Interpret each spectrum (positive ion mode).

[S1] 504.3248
[263.0473   28.6% "C13H12O4P+", 319.1100   58.6% "C17H20O4P+", 375.1729   100.0% "C21H28O4P+", 431.2354   30.0% "C25H36O4P+ (C4H11N lost)", 487.2985   17.9% "C29H44O4P+ (NH3 lost)"]
What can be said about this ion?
Tentatively CC(C)(C)c1cc2c(c(C(C)(C)C)c1)OP(=O)(O)Oc1c(cc(C(C)(C)C)cc1C(C)(C)C)C2 (C29H43O4P, [M+NH4]+). (p = 0.63). Eluted at 413 s.
Candidates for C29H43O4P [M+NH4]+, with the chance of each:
- CC(C)(C)c1cc2c(c(C(C)(C)C)c1)OP(=O)(O)Oc1c(cc(C(C)(C)C)cc1C(C)(C)C)C2: 0.63
- none of these: 0.37

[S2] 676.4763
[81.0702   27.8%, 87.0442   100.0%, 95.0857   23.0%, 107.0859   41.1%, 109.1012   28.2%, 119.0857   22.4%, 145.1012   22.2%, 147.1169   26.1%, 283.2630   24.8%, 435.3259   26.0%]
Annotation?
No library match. No confident formula. Low-mass fragments fit 147.1169 C11H15+, 145.1012 C11H13+, 119.0857 C9H11+, 109.1012 C8H13+, 107.0859 C8H11+, 95.0857 C7H11+, 87.0442 C4H7O2+, 81.0702 C6H9+. Eluted at 414 s.

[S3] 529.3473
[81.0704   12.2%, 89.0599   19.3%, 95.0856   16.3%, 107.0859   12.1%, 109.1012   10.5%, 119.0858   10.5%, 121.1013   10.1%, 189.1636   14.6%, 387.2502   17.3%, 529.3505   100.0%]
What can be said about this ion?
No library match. No confident formula. Low-mass fragments fit 119.0858 C9H11+, 109.1012 C8H13+, 107.0859 C8H11+, 95.0856 C7H11+, 89.0599 C4H9O2+, 81.0704 C6H9+. Eluted at 414 s.

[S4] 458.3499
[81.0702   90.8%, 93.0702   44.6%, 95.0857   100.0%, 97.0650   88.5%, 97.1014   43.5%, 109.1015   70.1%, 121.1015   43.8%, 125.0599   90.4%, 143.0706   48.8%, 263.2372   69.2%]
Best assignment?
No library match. Candidate ion formulas, none certain: C25H48NO6+ 0.60. Under C25H48NO6+: peaks explained: 263.2372 C18H31O+, 143.0706 C7H11O3+, 125.0599 C7H9O2+, 109.1015 C8H13+, 97.1014 C7H13+, 97.0650 C6H9O+, 95.0857 C7H11+, 93.0702 C7H9+, 81.0702 C6H9+. Eluted at 416 s.

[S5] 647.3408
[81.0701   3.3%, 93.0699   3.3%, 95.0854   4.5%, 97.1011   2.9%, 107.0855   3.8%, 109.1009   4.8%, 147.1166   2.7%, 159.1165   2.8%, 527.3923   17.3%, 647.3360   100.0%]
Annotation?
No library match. No confident formula. Low-mass fragments fit 159.1165 C12H15+, 147.1166 C11H15+, 109.1009 C8H13+, 107.0855 C8H11+, 97.1011 C7H13+, 95.0854 C7H11+, 93.0699 C7H9+, 81.0701 C6H9+. Eluted at 418 s.

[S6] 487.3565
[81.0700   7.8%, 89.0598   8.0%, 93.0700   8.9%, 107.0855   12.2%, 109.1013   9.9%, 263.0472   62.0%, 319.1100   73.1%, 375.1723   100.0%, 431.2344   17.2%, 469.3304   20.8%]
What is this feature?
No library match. No confident formula. Low-mass fragments fit 109.1013 C8H13+, 107.0855 C8H11+, 93.0700 C7H9+, 89.0598 C4H9O2+, 81.0700 C6H9+. Eluted at 419 s.

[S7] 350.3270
[85.1015   14.3% "C6H13+", 89.0599   100.0%, 95.0859   2.7%, 107.0704   7.4% "C4H11O3+", 110.1049   2.3%, 133.0862   19.2%, 151.0969   46.5% "C6H15O4+", 213.0992   2.4%, 297.3665   2.6%, 333.3008   15.9% "C19H41O4+ (NH3 lost)"]
What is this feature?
[M+NH4]+ of C19H40O4; a weak lead is 2-[2-(2-tridecoxyethoxy)ethoxy]ethanol, CCCCCCCCCCCCCOCCOCCOCCO or something close to it. Likely class: Organooxygen compounds. (p = 0.55). Eluted at 420 s.
Candidates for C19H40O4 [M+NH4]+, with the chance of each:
- 2-[2-(2-tridecoxyethoxy)ethoxy]ethanol, CCCCCCCCCCCCCOCCOCCOCCO: 0.55
- none of these: 0.45

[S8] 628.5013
[83.0857   7.0% "C6H11+", 85.1014   45.8% "C6H13+", 87.0443   12.0% "C4H7O2+", 89.0599   100.0% "C4H9O2+", 97.1014   9.3% "C7H13+", 111.1173   6.6% "C8H15+", 117.0912   18.4% "C6H13O2+", 133.0860   29.4%, 177.1126   12.0% "C8H17O4+", 257.2479   10.3% "C16H33O2+"]
Annotation?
[M+NH4]+ of C32H66O10; a weak lead is CCCCCCCCCCCCCCOCCOCCOCCOCCOCCOCCOCCOCCOCCO or something close to it. Likely class: Organooxygen compounds. (p = 0.52). Eluted at 420 s.

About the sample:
Source given for the study: Homo sapiens
Instrument: Q Exactive
Study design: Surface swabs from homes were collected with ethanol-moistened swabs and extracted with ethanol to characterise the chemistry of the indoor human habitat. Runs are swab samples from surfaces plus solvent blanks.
Setting: house
Material: surface swab
Extract: ethanol
Study: Homechem LCMS data
Tags: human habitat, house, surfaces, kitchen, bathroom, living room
